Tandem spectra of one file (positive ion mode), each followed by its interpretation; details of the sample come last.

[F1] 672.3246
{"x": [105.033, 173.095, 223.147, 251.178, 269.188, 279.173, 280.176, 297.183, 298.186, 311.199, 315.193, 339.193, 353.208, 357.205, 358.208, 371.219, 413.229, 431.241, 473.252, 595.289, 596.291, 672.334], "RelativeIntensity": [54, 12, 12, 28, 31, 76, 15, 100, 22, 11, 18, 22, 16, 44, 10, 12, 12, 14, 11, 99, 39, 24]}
Formula candidates: C32H50NO14+ (100% of fragment height). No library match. Elutes at 345 s.

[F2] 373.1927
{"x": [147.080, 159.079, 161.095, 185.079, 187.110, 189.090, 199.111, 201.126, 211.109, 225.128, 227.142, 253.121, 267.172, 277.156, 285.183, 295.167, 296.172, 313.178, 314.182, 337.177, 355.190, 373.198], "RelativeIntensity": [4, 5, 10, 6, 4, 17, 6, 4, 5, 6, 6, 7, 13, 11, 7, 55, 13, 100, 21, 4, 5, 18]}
Formula candidates: C22H30O3P+ (93% of fragment height). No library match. Elutes at 346 s.

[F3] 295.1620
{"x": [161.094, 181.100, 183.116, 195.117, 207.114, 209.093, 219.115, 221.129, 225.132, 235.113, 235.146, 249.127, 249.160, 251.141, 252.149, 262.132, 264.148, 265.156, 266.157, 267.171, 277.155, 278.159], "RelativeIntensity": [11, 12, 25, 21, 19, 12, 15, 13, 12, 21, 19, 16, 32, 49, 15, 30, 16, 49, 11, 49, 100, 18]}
Reads as calcium adduct ion (CaC9H27N4O4+). Confidence 0.53. Elutes at 346 s.

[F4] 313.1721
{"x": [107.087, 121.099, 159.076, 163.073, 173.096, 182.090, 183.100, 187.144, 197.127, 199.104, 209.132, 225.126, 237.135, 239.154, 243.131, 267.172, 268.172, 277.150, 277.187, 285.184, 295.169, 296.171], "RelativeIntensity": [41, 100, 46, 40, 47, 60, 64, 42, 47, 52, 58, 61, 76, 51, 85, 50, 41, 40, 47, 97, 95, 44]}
Losses from the precursor: 2 H2O to 277.150. No formula scored well. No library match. Elutes at 347 s.

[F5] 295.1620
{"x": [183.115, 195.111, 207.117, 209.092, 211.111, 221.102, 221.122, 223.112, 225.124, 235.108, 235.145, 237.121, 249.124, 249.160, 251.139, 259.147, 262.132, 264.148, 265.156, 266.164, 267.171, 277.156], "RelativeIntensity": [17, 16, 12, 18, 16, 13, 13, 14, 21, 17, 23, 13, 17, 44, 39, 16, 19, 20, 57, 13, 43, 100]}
Reads as calcium adduct ion (CaC9H27N4O4+). Confidence 0.53. Elutes at 347 s.

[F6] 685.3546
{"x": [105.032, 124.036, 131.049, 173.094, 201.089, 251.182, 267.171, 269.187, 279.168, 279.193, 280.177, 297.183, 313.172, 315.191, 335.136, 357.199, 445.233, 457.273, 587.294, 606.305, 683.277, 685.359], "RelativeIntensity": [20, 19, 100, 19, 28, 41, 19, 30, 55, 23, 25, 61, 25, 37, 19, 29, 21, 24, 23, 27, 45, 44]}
No formula scored well. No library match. Elutes at 348 s.

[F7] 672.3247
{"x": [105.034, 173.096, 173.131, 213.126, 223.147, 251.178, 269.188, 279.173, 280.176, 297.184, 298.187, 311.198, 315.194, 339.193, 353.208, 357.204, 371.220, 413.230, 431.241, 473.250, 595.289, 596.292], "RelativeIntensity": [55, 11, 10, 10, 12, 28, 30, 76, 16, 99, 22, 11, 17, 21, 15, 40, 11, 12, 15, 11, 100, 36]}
Formula candidates: C32H50NO14+ (100% of fragment height). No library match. Elutes at 348 s.

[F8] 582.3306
{"x": [97.065, 161.096, 183.115, 189.091, 225.126, 253.121, 265.157, 267.173, 268.175, 277.157, 285.183, 295.168, 296.171, 297.172, 313.179, 314.182, 337.177, 355.188, 373.199, 374.204, 409.234, 427.245], "RelativeIntensity": [8, 3, 5, 4, 3, 3, 4, 11, 2, 13, 3, 100, 23, 3, 55, 12, 5, 8, 23, 5, 3, 2], "assignment": ["C6H9O+", "", "C14H15+", "C12H13O2+", "", "", "", "C19H23O+", "", "C20H21O+", "", "C20H23O2+", "", "", "C20H25O3+", "", "", "", "C22H29O5+", "", "", ""]}
C30H48NO10+; most likely C30H44O10 as [M+NH4]+. No structure assigned. Confidence 0.82. Elutes at 348 s.

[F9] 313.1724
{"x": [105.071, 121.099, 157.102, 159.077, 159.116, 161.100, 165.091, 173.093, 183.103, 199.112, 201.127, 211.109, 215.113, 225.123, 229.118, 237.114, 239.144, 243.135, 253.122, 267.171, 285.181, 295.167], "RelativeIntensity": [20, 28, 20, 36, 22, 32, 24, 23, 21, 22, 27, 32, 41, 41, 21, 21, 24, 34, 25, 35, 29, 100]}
Formula candidates: C15H25N2O5+ (86% of fragment height). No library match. Elutes at 349 s.

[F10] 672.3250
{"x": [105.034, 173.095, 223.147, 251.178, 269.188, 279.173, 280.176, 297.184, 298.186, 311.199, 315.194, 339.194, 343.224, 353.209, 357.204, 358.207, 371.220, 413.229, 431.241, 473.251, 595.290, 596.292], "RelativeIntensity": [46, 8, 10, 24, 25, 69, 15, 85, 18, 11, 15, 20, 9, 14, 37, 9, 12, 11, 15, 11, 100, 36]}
Formula candidates: C32H50NO14+ (100% of fragment height). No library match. Elutes at 349 s.

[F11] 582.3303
{"x": [97.065, 161.095, 183.116, 189.090, 225.127, 249.162, 253.121, 265.157, 267.173, 277.157, 278.160, 285.184, 295.168, 296.172, 297.173, 313.179, 314.183, 337.178, 355.189, 373.200, 374.202, 409.235], "RelativeIntensity": [7, 3, 5, 4, 3, 3, 3, 3, 11, 12, 3, 3, 100, 22, 2, 53, 12, 4, 8, 23, 5, 3], "assignment": ["C6H9O+", "", "C14H15+", "C12H13O2+", "", "", "", "", "C19H23O+", "C20H21O+", "", "", "C20H23O2+", "", "", "C20H25O3+", "", "", "", "C22H29O5+", "", ""]}
C30H48NO10+; most likely C30H44O10 as [M+NH4]+. No structure assigned. Confidence 0.82. Elutes at 350 s.

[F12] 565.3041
{"x": [97.065, 159.080, 161.095, 183.117, 189.091, 199.111, 239.103, 249.162, 253.122, 265.159, 267.174, 268.175, 277.157, 278.158, 285.182, 295.168, 296.170, 313.178, 314.182, 337.179, 355.188, 373.199], "RelativeIntensity": [8, 4, 3, 6, 3, 3, 3, 3, 3, 4, 12, 3, 13, 3, 4, 100, 18, 54, 11, 4, 4, 15], "assignment": ["C6H9O+", "C11H11O+", "", "C14H15+", "", "", "", "", "", "", "C19H23O+", "", "C20H21O+", "", "", "C20H23O2+", "", "C20H25O3+", "", "", "C22H27O4+", "C22H29O5+ loss of C8H16O5"]}
Ion formula probably C30H45O10+. This ion alone may not settle the call. Confidence 0.58. Elutes at 350 s.

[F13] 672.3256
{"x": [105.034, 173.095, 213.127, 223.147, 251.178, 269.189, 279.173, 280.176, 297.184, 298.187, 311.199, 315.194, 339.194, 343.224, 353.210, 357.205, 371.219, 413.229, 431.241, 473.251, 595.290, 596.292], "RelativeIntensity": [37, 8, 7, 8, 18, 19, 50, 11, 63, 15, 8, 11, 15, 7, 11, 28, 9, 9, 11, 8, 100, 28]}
Formula candidates: C32H50NO14+ (100% of fragment height). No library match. Elutes at 351 s.

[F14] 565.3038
{"x": [97.065, 159.079, 161.095, 173.096, 183.115, 189.090, 225.126, 249.160, 253.120, 265.157, 267.172, 277.156, 278.161, 285.182, 295.168, 296.171, 313.179, 314.181, 337.177, 355.189, 373.198, 374.201], "RelativeIntensity": [8, 3, 3, 3, 5, 4, 4, 3, 3, 3, 12, 13, 3, 4, 100, 22, 52, 12, 5, 5, 13, 4], "assignment": ["C6H9O+", "", "", "", "C14H15+", "C12H13O2+", "", "", "", "", "C19H23O+", "C20H21O+", "", "", "C20H23O2+", "", "C20H25O3+", "", "", "C22H27O4+", "C22H29O5+ loss of C8H16O5", ""]}
Ion formula probably C30H45O10+. This ion alone may not settle the call. Confidence 0.71. Elutes at 352 s.

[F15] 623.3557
{"x": [97.064, 161.094, 183.115, 187.112, 189.094, 253.121, 267.174, 277.156, 295.168, 295.211, 296.171, 313.177, 314.179, 337.176, 338.179, 339.172, 355.188, 356.188, 357.190, 373.198, 374.204, 417.204], "RelativeIntensity": [7, 4, 5, 4, 4, 4, 13, 15, 100, 6, 8, 59, 6, 5, 6, 9, 8, 4, 7, 24, 4, 4], "assignment": ["C6H9O+", "C6H13N2O3+", "C14H15+", "", "", "", "C19H23O+", "", "", "C14H31O6+", "", "", "", "", "C14H28NO8+", "", "", "", "", "", "", "C22H29N2O6+"]}
Ion formula probably C32H51N2O10+. This ion alone may not settle the call. Confidence 0.81. Elutes at 352 s.

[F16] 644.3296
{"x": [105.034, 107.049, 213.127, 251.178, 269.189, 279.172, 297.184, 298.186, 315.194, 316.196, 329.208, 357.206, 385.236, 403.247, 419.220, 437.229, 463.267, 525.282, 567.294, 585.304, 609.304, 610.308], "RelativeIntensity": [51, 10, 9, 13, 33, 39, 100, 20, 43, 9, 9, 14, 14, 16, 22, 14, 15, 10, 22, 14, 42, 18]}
No formula scored well. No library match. Elutes at 353 s.

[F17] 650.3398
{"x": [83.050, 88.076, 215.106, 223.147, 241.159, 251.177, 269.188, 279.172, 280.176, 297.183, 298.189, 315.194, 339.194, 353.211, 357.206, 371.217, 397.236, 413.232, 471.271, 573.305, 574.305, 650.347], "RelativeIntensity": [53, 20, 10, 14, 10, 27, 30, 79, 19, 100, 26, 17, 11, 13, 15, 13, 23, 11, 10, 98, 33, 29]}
By mass alone: 88.076 C4H10NO+. Formula candidates: C30H52NO14+ (95% of fragment height). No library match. Elutes at 353 s.

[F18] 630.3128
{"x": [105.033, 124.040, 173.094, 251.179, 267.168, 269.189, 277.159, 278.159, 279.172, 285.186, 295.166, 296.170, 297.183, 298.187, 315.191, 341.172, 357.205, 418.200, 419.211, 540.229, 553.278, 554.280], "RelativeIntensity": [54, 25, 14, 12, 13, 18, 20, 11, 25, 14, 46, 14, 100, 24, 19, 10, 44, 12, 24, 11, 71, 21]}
Formula candidates: C30H48NO13+ (100% of fragment height). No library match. Elutes at 355 s.

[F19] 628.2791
{"x": [105.033, 124.039, 225.125, 267.170, 277.156, 278.164, 285.185, 295.168, 296.171, 297.182, 313.180, 314.181, 339.174, 357.191, 418.200, 419.212, 488.241, 506.256, 540.238, 541.237, 551.265, 553.277], "RelativeIntensity": [33, 46, 7, 17, 50, 13, 13, 100, 39, 20, 31, 14, 18, 11, 33, 15, 11, 6, 43, 15, 8, 17], "assignment": ["C7H5O+", "C6H6NO2+", "C16H17O+", "", "C20H21O+", "", "C19H25O2+", "C20H23O2+", "", "C20H25O2+", "C20H25O3+", "", "C25H23O+", "C18H29O7+", "C26H28NO4+", "", "C30H34NO5+ loss of C3H8O6", "", "", "C30H37O9+ loss of C3H5NO2", "C32H39O8+ loss of CH3NO3", "C32H41O8+ loss of CHNO3"]}
Ion formula probably C33H42NO11+. This ion alone may not settle the call. Confidence 0.66. Elutes at 359 s.

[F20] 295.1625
{"x": [95.104, 131.088, 145.104, 161.089, 167.067, 195.119, 207.106, 209.092, 211.112, 221.115, 223.115, 225.124, 237.118, 249.122, 249.157, 251.139, 253.123, 264.148, 265.156, 267.172, 277.155, 295.166], "RelativeIntensity": [3, 5, 6, 6, 6, 3, 5, 5, 5, 9, 7, 4, 5, 8, 6, 10, 5, 5, 10, 10, 18, 100], "assignment": ["", "", "", "", "", "", "", "C10H13N2O3+ loss of C5H10O", "", "C13H17O3+ loss of C2H6N2O", "", "C11H17N2O3+ loss of C4H6O", "", "C13H17N2O3+ loss of C2H6O", "C14H21N2O2+ loss of CH2O2", "C13H19N2O3+ loss of C2H4O", "", "", "C14H21N2O3+ loss of CH2O", "C14H23N2O3+ loss of CO", "C15H21N2O3+ loss of H2O", "C15H23N2O4+ (precursor)"]}
Ion formula probably C15H23N2O4+. This scan alone may not settle the call. Confidence 0.62. Elutes at 363 s.

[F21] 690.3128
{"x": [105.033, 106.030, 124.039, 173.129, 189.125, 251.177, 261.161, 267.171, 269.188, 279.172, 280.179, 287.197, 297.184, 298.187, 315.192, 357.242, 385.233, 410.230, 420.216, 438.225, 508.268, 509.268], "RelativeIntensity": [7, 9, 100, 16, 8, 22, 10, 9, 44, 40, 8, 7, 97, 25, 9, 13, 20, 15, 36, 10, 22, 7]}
Formula candidates: C35H48NO13+ (96% of fragment height). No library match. Elutes at 364 s.

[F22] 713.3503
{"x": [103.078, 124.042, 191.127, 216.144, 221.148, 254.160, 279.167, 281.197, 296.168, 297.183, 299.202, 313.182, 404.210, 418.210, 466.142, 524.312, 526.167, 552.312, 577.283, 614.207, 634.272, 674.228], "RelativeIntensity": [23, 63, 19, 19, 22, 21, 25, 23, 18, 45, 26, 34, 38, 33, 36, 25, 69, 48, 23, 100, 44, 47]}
No formula scored well. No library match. Elutes at 365 s.

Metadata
Source given for the study: eudicotyledons
MS platform: Maxis II q-TOF
Study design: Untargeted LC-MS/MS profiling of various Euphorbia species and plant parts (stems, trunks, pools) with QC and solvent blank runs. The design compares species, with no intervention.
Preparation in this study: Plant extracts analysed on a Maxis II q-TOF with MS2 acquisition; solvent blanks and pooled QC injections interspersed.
Material: stem
Data set: Various plant parts
